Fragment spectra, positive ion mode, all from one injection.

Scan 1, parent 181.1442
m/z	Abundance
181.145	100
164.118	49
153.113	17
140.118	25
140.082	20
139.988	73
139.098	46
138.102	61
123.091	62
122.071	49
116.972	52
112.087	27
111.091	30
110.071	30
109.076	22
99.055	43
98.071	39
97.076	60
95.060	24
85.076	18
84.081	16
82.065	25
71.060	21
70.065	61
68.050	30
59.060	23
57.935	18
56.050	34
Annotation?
Composition C9H17N4+; not identified further. It comes off at 4.7 min.
Fragment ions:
  181.145 precursor
  164.118 C9H14N3+ loss of NH3
  153.113 C7H13N4+ loss of C2H4
  140.118 C7H14N3+ loss of C2H3N
  139.098 C6H11N4+ loss of C3H6
  138.102 C7H12N3+ loss of C2H5N
  123.091 C7H11N2+ loss of C2H6N2
  122.071 C6H8N3+ loss of C3H9N
  112.087 C5H10N3+ loss of C4H7N
  111.091 C6H11N2+ loss of C3H6N2
  110.071 C5H8N3+ loss of C4H9N
  109.076 C6H9N2+ loss of C3H8N2
  98.071 C4H8N3+ loss of C5H9N
  97.076 C5H9N2+ loss of C4H8N2
  95.060 C5H7N2+ loss of C4H10N2
  85.076 C4H9N2+ loss of C5H8N2
  84.081 C5H10N+ loss of C4H7N3
  82.065 C5H8N+ loss of C4H9N3
  71.060 C3H7N2+
  70.065 C4H8N+
  68.050 C4H6N+
  59.060 C2H7N2+
  56.050 C3H6N+

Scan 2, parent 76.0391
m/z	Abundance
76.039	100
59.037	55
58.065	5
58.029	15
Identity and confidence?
C2H6NO2+; most likely C2H5NO2 as [M+H]+. No structure assigned. It comes off at 4.9 min.
Fragment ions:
  76.039 precursor
  58.029 C2H4NO+ loss of H2O
Chance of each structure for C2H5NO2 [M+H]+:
  22% aci-nitroethane, CC=[N+]([O-])O
  11% Acetohydroxamic acid, CC(=O)NO
  4% N-hydroxy-N-methylformamide, CN(O)C=O
  3% N-methoxymethanimine oxide, C=[N+]([O-])OC
  60% not listed

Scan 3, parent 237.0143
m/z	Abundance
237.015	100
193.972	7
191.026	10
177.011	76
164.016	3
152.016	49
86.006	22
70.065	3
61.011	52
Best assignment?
Tentatively 2-(4,5-dihydro-1,3-thiazol-2-yl)-1,3-benzothiazol-6-ol, Oc1ccc2nc(C3=NCCS3)sc2c1 (C10H8N2OS2, [M+H]+). Class: Benzothiazoles. It comes off at 4.8 min.
Fragment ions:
  237.015 precursor
  191.026 C9H7N2OS+ loss of CH2S
  177.011 C8H5N2OS+ loss of C2H4S
  152.016 C7H6NOS+ loss of C3H3NS
  86.006 C3H4NS+
  61.011 C2H5S+
Chance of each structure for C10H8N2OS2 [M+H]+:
  53% 2-(4,5-dihydro-1,3-thiazol-2-yl)-1,3-benzothiazol-6-ol, Oc1ccc2nc(C3=NCCS3)sc2c1
  47% not listed

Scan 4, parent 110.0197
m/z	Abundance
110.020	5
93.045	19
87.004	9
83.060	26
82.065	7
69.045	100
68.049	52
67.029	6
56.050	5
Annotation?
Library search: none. Formula: undetermined. It comes off at 4.8 min.

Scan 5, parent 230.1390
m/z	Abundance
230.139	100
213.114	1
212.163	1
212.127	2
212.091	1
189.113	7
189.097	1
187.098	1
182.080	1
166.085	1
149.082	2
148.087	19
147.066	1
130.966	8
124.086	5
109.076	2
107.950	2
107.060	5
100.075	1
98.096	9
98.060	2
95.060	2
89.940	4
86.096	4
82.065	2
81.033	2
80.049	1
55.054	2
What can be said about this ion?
Best ion formula, uncertain: C12H16N5+. It comes off at 4.9 min.
Fragment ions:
  230.139 precursor
  189.113 C10H13N4+ loss of C2H3N
  187.098 C10H11N4+ loss of C2H5N
  149.082 C7H9N4+ loss of C5H7N
  148.087 C8H10N3+ loss of C4H6N2
  147.066 C7H7N4+ loss of C5H9N
  124.086 C6H10N3+
  109.076 C6H9N2+
  107.060 C6H7N2+
  98.096 C6H12N+
  95.060 C5H7N2+
  86.096 C5H12N+
  82.065 C5H8N+
  80.049 C5H6N+
  55.054 C4H7+

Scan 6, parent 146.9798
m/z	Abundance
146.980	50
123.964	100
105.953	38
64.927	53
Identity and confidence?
Reads as inorganic or metal-containing ion. It comes off at 4.9 min.

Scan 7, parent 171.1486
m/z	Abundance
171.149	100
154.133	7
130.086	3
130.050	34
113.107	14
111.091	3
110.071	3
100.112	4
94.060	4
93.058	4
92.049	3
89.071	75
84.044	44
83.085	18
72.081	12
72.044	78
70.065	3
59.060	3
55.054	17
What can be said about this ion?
C9H19N2O+; most likely C9H18N2O as [M+H]+. No structure assigned. It comes off at 4.8 min.
Fragment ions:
  171.149 precursor
  113.107 C6H13N2+ loss of C3H6O
  111.091 C6H11N2+ loss of C3H8O
  100.112 C6H14N+ loss of C3H5NO
  89.071 C3H9N2O+ loss of C6H10
  84.044 C4H6NO+ loss of C5H13N
  83.085 C6H11+ loss of C3H8N2O
  72.081 C4H10N+ loss of C5H9NO
  72.044 C3H6NO+ loss of C6H13N
  55.054 C4H7+

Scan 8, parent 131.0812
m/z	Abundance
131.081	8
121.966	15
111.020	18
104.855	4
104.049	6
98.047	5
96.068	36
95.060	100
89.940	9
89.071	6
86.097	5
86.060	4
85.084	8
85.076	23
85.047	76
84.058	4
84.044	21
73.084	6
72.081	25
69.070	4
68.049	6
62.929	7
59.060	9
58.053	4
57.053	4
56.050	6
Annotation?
C5H11N2O2+; most likely C5H10N2O2 as [M+H]+. No structure assigned. It comes off at 4.7 min.
Fragment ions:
  131.081 precursor
  95.060 C5H7N2+ loss of 2 H2O
  89.071 C3H9N2O+ loss of C2H2O
  85.076 C4H9N2+ loss of CH2O2
  84.044 C4H6NO+ loss of CH5NO
  72.081 C4H10N+ loss of CHNO2
  68.049 C4H6N+ loss of CH5NO2
  59.060 C2H7N2+ loss of C3H4O2
  56.050 C3H6N+ loss of C2H5NO2

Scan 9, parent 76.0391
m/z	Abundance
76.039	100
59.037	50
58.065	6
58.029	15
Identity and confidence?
C2H6NO2+; most likely C2H5NO2 as [M+H]+. No structure assigned. It comes off at 4.7 min.
Fragment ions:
  76.039 precursor
  58.029 C2H4NO+ loss of H2O
Chance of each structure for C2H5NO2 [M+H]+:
  22% aci-nitroethane, CC=[N+]([O-])O
  11% Acetohydroxamic acid, CC(=O)NO
  4% N-hydroxy-N-methylformamide, CN(O)C=O
  3% N-methoxymethanimine oxide, C=[N+]([O-])OC
  60% not listed

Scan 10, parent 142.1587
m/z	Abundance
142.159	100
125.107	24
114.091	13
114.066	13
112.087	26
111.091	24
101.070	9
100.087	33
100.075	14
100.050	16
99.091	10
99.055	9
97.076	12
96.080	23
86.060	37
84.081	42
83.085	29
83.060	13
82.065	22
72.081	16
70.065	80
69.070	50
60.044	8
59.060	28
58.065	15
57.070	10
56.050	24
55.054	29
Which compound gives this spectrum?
Composition C9H20N+; not identified further. It comes off at 4.9 min.

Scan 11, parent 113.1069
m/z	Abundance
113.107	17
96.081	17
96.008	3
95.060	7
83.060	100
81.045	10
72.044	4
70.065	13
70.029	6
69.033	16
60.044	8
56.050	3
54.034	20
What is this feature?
C6H13N2+; most likely C6H12N2 as [M+H]+. No structure assigned. It comes off at 4.9 min.
Fragment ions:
  113.107 precursor
  96.081 C6H10N+ loss of NH3
  83.060 C4H7N2+ loss of C2H6
  70.065 C4H8N+ loss of C2H5N
  54.034 C3H4N+ loss of C3H9N

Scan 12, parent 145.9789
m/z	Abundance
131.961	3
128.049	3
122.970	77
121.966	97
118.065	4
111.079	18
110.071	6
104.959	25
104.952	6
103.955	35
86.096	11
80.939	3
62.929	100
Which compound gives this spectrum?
Reads as inorganic or metal-containing ion. It comes off at 4.8 min.

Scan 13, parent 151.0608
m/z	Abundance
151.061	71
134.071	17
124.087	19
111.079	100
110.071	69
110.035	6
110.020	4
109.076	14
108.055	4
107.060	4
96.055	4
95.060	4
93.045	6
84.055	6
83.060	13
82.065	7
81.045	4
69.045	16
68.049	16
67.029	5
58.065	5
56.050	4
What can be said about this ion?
Best ion formula, uncertain: C6H7N4O+. It comes off at 4.8 min.

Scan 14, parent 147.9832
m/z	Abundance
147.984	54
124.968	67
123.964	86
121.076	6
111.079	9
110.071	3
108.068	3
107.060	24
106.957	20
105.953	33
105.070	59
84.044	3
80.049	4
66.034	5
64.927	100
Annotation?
Reads as inorganic or metal-containing ion. It comes off at 4.9 min.

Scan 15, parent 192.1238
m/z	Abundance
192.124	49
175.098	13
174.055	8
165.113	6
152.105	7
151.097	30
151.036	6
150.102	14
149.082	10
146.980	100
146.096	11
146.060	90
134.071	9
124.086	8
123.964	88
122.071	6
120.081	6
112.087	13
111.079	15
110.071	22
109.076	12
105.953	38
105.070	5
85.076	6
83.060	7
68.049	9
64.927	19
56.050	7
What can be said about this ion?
Best ion formula, uncertain: C9H14N5+. It comes off at 4.7 min.

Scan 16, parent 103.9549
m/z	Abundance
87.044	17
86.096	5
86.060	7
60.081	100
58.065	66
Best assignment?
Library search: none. Formula: undetermined. It comes off at 4.7 min.

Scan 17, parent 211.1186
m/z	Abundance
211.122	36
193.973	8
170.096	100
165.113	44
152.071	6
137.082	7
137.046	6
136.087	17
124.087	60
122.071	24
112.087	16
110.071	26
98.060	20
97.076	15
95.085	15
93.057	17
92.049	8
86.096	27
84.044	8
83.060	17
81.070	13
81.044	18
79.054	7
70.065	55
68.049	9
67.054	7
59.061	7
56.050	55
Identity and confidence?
Best ion formula, uncertain: C9H15N4O2+. It comes off at 4.8 min.
Fragment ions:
  165.113 C8H13N4+ loss of CH2O2
  152.071 C8H10NO2+ loss of CH5N3
  137.082 C6H9N4+ loss of C3H6O2
  137.046 C5H5N4O+ loss of C4H10O
  136.087 C7H10N3+ loss of C2H5NO2
  124.087 C6H10N3+ loss of C3H5NO2
  122.071 C6H8N3+ loss of C3H7NO2
  112.087 C5H10N3+ loss of C4H5NO2
  110.071 C5H8N3+
  98.060 C5H8NO+
  97.076 C5H9N2+
  95.085 C7H11+
  93.057 C6H7N+•
  92.049 C6H6N+
  86.096 C5H12N+
  84.044 C4H6NO+
  83.060 C4H7N2+
  81.070 C6H9+
  81.044 C4H5N2+
  79.054 C6H7+
  70.065 C4H8N+
  68.049 C4H6N+
  67.054 C5H7+
  59.061 C2H7N2+
  56.050 C3H6N+

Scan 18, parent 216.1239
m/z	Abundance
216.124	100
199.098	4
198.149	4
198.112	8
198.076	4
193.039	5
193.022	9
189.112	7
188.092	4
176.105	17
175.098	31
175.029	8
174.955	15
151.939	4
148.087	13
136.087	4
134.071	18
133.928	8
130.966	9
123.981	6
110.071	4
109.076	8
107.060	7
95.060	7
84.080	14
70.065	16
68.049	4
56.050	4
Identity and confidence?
Composition C11H14N5+; not identified further. A better scan would help confirm this. It comes off at 4.8 min.
Fragment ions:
  216.124 precursor
  199.098 C11H11N4+ loss of NH3
  189.112 C10H13N4+ loss of HCN
  188.092 C9H10N5+ loss of C2H4
  176.105 C9H12N4+•
  175.098 C9H11N4+ loss of C2H3N
  148.087 C8H10N3+ loss of C3H4N2
  136.087 C7H10N3+ loss of C4H4N2
  134.071 C7H8N3+ loss of C4H6N2
  110.071 C5H8N3+
  109.076 C6H9N2+
  107.060 C6H7N2+
  95.060 C5H7N2+
  84.080 C5H10N+
  70.065 C4H8N+
  68.049 C4H6N+
  56.050 C3H6N+

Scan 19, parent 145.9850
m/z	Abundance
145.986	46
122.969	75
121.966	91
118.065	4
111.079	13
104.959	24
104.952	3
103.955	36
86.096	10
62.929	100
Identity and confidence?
Reads as inorganic or metal-containing ion. It comes off at 4.8 min.

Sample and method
Organism or sample type: Mus musculus
Instrument: Q Exactive
Sample: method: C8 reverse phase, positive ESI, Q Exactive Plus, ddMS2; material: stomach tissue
Dataset: Mice GIMap Stomach Positive
